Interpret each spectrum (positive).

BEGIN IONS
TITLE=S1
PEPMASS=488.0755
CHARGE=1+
56.965 21
95.050 3
97.029 2
97.938 10
98.976 45 H3O4S+
99.979 4
103.055 4 C8H7+
116.986 24
117.990 3
130.065 100 C9H8N+
131.069 62
134.997 6
158.996 4 C2H7O6S+
172.943 3
214.037 2
219.017 2
228.900 4
229.041 3
232.047 3
237.028 3
246.910 2
290.053 3
306.030 3
332.962 4
333.965 4
342.973 7
343.976 11 C9H9N2NaO7S2+•
391.094 6 C16H20N2NaO6S+ (loss of H3NO3S)
END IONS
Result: Tentative composition C16H23N3NaO9S2+. Another ion of the same compound would help confirm this. Confidence 0.81. Eluted at 7.6 min.

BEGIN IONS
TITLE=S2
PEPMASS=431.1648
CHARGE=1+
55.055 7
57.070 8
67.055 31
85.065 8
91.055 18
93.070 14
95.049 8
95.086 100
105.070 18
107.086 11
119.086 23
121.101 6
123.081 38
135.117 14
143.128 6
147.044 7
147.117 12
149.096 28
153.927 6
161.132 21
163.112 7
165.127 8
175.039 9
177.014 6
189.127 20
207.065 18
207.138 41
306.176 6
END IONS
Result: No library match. No formula scored well. Small ions: 161.132 C12H17+, 135.117 C10H15+, 123.081 C8H11O+, 121.101 C9H13+, 119.086 C9H11+, 107.086 C8H11+, 105.070 C8H9+, 95.086 C7H11+, 95.049 C6H7O+, 93.070 C7H9+, 91.055 C7H7+, 85.065 C5H9O+, 67.055 C5H7+, 57.070 C4H9+, 55.055 C4H7+. Often a marker: 91.055 (benzyl or tropylium); isomers are possible. Eluted at 7.8 min.

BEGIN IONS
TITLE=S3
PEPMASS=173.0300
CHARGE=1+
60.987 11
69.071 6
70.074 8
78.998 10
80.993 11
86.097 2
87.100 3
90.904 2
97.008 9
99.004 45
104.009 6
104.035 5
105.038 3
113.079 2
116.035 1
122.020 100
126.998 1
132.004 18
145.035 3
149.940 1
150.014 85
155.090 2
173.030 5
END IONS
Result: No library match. No formula scored well. Small ions: 104.035 C3H6NO3+. Eluted at 8.2 min.

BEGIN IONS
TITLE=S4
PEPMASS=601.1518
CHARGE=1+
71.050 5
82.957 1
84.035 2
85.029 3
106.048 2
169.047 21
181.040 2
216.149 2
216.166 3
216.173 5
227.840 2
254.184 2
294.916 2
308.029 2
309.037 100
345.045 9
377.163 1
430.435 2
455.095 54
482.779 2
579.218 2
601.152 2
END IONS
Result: Ion formula C27H30NaO14+; adduct and structure open. Eluted at 8.4 min.

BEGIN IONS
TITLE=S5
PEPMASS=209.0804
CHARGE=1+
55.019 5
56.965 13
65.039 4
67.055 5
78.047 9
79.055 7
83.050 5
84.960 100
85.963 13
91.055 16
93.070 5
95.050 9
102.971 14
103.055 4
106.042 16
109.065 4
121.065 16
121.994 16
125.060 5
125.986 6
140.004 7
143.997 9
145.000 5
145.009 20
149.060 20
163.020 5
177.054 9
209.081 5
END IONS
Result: Ion formula C11H13O4+; adduct and structure open. Some main peaks are unassigned, so the spectrum may be mixed. Eluted at 8.6 min.

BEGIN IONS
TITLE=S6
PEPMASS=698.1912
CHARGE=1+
65.039 3
89.039 3
90.047 1
91.055 35 C7H7+
118.042 2
119.049 36 C8H7O+
132.021 3
135.044 2
136.052 1
147.044 27 C9H7O2+
149.023 4
157.040 3
164.047 2
175.039 31 C10H7O3+
179.070 3
207.065 100 C11H11O4+
277.071 1
END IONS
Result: Ion C30H36NO18+, likely [M+NH4]+ of C30H32O18; structure open. Confidence 0.72. Eluted at 9.0 min.

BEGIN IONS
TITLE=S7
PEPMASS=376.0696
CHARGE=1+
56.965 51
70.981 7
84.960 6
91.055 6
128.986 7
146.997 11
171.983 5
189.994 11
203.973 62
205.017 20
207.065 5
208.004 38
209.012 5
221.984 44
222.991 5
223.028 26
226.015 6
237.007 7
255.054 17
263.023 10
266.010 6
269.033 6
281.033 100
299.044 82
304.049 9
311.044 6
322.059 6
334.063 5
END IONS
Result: Likely metal adduct ion. Confidence 0.68. Eluted at 9.1 min.

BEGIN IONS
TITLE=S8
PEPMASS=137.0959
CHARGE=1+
64.884 5
66.047 12
67.030 7
67.055 26 C5H7+ (loss of C4H6O)
79.055 8 C6H7+ (loss of C3H6O)
81.070 13 C6H9+ (loss of C3H4O)
82.088 4
91.055 17 C7H7+ (loss of C2H6O)
93.070 6 C7H9+ (loss of C2H4O)
94.042 62 C6H6O+•
95.050 11 C6H7O+ (loss of C3H6)
95.061 5
95.086 8 C7H11+ (loss of C2H2O)
107.049 29 C7H7O+ (loss of C2H6)
108.078 5
109.102 21 C8H13+ (loss of CO)
110.072 8
119.086 11 C9H11+ (loss of H2O)
121.065 8 C8H9O+ (loss of CH4)
122.036 65
122.073 60 C8H10O+•
137.096 100 precursor
END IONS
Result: Ion C9H13O+, likely [M+H]+ of C9H12O; structure open. Confidence 0.96. Eluted at 9.1 min.
Candidates for C9H12O [M+H]+, with the chance of each: 12% Mesitol, Cc1cc(C)c(O)c(C)c1; 12% 2,4,4-trimethylcyclohexa-2,5-dien-1-one, CC1=CC(C)(C)C=CC1=O; 6% 2,3,6-Trimethylphenol, Cc1ccc(C)c(O)c1C; 5% 3,4,5-trimethylphenol, Cc1cc(O)cc(C)c1C; 4% 2,3,5-trimethylphenol, Cc1cc(C)c(C)c(O)c1; 61% none of these

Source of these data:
Organism: Arabidopsis thaliana
MS platform: Q Exactive
Run details: material: leaves; extract: methanol-water (1:1); method: C18 reverse phase, positive ESI, Q Exactive; time: 3 h after wounding; genotype: sulfotransferase 2a mutant; setting: ambient light; treatment: wounding
Study: Athaliana WT mutant 0-6h positive mode
